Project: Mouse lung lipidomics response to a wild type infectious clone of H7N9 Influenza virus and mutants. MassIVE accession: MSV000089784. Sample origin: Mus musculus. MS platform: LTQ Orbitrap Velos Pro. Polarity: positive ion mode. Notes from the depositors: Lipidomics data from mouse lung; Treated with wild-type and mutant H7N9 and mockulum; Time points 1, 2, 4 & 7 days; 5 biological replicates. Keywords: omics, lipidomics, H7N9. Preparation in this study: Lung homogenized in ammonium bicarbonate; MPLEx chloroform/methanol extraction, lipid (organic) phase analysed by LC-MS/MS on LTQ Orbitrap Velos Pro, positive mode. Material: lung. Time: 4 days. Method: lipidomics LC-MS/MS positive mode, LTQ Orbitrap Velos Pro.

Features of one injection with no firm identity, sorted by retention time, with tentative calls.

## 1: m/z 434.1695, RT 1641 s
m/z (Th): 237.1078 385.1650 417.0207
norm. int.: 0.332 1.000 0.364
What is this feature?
Ion formula probably C22H26F2N3O2S+.

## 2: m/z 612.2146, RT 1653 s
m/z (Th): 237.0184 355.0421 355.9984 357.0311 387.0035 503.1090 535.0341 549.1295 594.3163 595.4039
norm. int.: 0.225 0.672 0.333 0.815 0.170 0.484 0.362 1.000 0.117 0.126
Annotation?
Likely siloxane background ion. This scan alone may not settle the call.

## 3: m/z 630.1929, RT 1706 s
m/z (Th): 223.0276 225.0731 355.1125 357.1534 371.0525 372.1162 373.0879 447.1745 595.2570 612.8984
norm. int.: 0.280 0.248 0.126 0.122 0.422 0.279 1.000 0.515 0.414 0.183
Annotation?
Tentative formulas, best first: C38H32NO6S+ 0.10.

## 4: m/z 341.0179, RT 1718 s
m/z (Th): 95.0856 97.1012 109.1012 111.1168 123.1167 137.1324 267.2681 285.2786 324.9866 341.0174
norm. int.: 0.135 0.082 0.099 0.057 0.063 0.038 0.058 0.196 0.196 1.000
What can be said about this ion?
Small ions: 137.1324 C10H17+, 123.1167 C9H15+, 111.1168 C8H15+, 109.1012 C8H13+, 97.1012 C7H13+, 95.0856 C7H11+.

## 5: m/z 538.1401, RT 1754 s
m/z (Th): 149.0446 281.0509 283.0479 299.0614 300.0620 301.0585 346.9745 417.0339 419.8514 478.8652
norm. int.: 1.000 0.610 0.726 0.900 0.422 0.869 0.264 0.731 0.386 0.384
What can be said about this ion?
Small ions: 149.0446 C5H9O5+.

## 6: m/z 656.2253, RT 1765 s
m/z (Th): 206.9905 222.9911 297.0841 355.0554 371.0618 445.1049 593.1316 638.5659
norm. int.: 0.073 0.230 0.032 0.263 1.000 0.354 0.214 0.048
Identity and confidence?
Tentative formulas, best first: C32H38N3O10S+ 0.08.

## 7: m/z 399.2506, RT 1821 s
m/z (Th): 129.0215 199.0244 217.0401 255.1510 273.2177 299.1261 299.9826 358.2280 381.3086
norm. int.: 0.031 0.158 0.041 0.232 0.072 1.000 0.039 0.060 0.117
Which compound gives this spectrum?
Likely Tri(butoxyethyl)phosphate, CCCCOCCOP(=O)(OCCOCCCC)OCCOCCCC (C18H39O7P, [M+H]+). Class: Organic phosphoric acids and derivatives. This scan alone may not settle the call.
Possible structures for C18H39O7P [M+H]+ (probability): 0.85 Tri(butoxyethyl)phosphate, CCCCOCCOP(=O)(OCCOCCCC)OCCOCCCC; 0.15 other
Fragment ions: 299.1261 C11H24O7P+ (loss of C7H16)

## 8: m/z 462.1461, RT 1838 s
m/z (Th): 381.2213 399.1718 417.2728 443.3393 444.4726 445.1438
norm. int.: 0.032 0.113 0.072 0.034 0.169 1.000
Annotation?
Likely siloxane background ion. This scan alone may not settle the call.

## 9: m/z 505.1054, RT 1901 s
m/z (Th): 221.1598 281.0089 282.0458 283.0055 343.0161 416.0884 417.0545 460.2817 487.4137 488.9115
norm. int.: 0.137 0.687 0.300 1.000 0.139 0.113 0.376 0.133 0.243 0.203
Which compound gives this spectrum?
Likely siloxane background ion. This scan alone may not settle the call.

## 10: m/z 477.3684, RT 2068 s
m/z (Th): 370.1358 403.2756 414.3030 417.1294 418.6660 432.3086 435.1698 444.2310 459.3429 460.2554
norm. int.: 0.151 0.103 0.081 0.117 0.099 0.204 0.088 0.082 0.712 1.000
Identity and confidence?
Ion formula probably C28H49N2O4+. This scan alone may not settle the call. Much of the strong signal is not assigned to this ion.

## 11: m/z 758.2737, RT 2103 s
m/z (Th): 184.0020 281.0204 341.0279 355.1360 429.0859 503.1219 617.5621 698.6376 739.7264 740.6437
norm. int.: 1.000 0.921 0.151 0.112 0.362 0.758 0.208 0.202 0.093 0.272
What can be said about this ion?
Tentative formulas, best first: C40H44N3O10S+ 0.14.

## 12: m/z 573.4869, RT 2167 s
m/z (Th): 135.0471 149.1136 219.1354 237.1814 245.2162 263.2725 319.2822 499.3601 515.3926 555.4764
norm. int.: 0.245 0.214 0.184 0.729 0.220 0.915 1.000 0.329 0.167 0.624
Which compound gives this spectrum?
Ion formula probably C37H65O4+.

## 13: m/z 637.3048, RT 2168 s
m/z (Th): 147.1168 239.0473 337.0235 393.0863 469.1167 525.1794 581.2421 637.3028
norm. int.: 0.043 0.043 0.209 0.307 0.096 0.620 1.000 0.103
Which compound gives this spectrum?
Losses from the precursor: C4H8 to 581.2421. Tentative formulas, best first: C28H46N4NaO11+ 0.09.

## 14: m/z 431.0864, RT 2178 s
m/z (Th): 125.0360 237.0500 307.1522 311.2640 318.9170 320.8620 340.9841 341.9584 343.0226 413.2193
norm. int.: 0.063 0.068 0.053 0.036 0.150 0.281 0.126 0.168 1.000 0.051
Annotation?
Tentative formulas, best first: C15H19N4O9S+ 0.23.

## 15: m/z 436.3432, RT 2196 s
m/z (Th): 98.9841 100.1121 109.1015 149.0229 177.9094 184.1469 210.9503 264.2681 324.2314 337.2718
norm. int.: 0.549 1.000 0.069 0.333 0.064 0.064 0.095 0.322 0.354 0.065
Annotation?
Small ions: 109.1015 C8H13+, 100.1121 C6H14N+.

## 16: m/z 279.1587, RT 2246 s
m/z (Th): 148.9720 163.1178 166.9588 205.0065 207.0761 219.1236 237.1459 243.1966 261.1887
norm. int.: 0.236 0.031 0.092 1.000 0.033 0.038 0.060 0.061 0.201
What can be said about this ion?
Ion formula probably C16H23O4+. Much of the strong signal is not assigned to this ion.

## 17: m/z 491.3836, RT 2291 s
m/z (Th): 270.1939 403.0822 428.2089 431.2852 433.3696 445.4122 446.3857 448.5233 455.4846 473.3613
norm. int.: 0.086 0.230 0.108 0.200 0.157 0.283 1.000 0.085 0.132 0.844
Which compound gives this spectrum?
Ion formula probably C29H51N2O4+. Much of the strong signal is not assigned to this ion.

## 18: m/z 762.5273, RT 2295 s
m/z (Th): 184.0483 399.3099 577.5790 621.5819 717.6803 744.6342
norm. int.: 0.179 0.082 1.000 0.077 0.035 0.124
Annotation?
Ion formula probably C40H77NO10P+. This ion alone may not settle the call.
Fragment ions: 399.3099 C23H43O5+

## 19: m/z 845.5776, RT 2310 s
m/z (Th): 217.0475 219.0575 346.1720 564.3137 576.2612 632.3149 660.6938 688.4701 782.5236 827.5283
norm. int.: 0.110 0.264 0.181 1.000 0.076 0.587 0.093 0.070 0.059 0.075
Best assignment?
Ion formula probably C48H82N2O8P+.

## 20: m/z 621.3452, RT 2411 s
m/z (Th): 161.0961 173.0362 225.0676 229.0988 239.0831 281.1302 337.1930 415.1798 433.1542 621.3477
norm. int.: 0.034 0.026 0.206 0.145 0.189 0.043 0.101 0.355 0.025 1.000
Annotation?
Tentative formulas, best first: C34H55O6P2+ 0.51. If right, neutral C34H54O6P2, [M+H]+. Assuming C34H55O6P2+: fragments: 415.1798 C20H33O5P2+, 337.1930 C19H30O3P+, 281.1302 C15H22O3P+, 239.0831 C12H16O3P+, 229.0988 C11H18O3P+, 225.0676 C11H14O3P+, 173.0362 C7H10O3P+, 161.0961 C11H13O+.

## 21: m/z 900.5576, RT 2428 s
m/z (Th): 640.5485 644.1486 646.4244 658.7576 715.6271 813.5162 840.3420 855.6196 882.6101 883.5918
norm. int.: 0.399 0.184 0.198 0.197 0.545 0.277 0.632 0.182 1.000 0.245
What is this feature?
Ion formula probably C47H83NO13P+. Much of the strong signal is not assigned to this ion.

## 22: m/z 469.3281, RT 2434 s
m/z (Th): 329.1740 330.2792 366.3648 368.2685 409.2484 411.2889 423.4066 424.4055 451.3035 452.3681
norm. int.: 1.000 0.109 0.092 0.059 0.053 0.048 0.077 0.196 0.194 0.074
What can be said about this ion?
Ion formula probably C28H46NaO4+. This ion alone may not settle the call.

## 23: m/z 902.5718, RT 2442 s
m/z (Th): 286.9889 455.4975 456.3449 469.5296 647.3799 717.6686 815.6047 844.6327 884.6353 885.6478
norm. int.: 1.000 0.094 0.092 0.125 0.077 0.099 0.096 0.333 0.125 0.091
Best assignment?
Ion formula probably C47H85NO13P+. This ion alone may not settle the call.
Fragment ions: 456.3449 C22H51NO6P+

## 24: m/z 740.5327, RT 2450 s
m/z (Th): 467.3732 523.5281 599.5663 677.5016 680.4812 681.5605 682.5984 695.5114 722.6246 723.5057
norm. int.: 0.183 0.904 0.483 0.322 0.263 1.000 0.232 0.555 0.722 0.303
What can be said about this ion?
Losses from the precursor: NH3 to 723.5057, CH3NO to 695.5114.

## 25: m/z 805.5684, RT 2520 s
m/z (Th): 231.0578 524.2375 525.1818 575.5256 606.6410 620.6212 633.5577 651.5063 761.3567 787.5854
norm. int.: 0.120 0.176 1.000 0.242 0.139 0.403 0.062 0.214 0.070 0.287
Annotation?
Ion formula probably C42H82N2O10P+. Much of the strong signal is not assigned to this ion.

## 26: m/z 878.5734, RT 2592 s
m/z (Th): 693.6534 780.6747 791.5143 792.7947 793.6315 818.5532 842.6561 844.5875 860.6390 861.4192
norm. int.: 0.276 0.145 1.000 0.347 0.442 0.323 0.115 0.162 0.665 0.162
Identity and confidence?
Ion formula probably C45H85NO13P+. Much of the strong signal is not assigned to this ion.

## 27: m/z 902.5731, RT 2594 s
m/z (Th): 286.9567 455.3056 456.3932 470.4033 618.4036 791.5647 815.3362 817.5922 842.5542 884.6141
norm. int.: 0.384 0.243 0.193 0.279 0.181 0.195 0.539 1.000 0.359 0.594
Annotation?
Ion formula probably C47H85NO13P+.

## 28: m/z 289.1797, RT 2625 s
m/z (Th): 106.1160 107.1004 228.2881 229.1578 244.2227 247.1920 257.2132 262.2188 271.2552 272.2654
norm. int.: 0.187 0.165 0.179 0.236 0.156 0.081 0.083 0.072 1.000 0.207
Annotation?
Ion formula probably C18H25O3+. Much of the strong signal is not assigned to this ion.

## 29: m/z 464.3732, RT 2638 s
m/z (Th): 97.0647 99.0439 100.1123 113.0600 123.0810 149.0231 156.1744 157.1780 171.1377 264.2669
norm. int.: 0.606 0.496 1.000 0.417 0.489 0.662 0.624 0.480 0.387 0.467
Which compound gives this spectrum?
Small ions: 156.1744 C10H22N+, 123.0810 C8H11O+, 113.0600 C6H9O2+, 100.1123 C6H14N+, 97.0647 C6H9O+.

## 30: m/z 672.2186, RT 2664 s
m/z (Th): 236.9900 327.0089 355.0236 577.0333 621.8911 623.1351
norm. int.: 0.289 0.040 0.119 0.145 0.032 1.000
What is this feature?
Likely siloxane background ion. This scan alone may not settle the call.

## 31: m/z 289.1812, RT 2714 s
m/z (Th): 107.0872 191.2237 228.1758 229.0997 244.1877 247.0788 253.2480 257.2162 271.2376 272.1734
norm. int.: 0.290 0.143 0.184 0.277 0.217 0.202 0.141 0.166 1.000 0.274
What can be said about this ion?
Not annotated.

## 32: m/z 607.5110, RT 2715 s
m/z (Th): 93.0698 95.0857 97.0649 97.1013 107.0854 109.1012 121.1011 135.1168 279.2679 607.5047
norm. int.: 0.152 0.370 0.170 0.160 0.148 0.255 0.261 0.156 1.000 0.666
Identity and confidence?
Small ions: 135.1168 C10H15+, 121.1011 C9H13+, 109.1012 C8H13+, 107.0854 C8H11+, 97.1013 C7H13+, 97.0649 C6H9O+, 95.0857 C7H11+, 93.0698 C7H9+. Tentative formulas, best first: C34H71O8+ 0.23.

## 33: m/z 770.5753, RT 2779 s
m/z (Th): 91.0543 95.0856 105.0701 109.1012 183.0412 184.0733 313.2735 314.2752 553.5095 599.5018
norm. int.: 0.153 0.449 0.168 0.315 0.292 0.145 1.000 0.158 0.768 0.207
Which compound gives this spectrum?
Small ions: 109.1012 C8H13+, 105.0701 C8H9+, 95.0856 C7H11+, 91.0543 C7H7+. Possible markers: 91.0543 (benzyl or tropylium).

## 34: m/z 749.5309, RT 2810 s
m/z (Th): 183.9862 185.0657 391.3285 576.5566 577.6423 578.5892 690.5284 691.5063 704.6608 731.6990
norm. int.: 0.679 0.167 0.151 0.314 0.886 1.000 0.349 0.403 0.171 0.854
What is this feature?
Ion formula probably C40H78O10P+. This ion alone may not settle the call.
